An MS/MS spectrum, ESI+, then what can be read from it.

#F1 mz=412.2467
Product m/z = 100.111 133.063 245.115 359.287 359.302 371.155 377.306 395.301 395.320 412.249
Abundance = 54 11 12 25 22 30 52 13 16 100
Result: Fragments with one fitting formula: 100.111 C6H14N+. No formula scored well. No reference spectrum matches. It comes off at 65 s.

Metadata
Run type: pooled QC
Method: reversed-phase LC-MS QTOF positive mode
Title: Metabolomics Workbench ST000744 - GNPS - Metabolomics of intensive weight management clinic (IWMC) weight loss
Keywords: Metabolomics Workbench, ST000744, MS analysis
MassIVE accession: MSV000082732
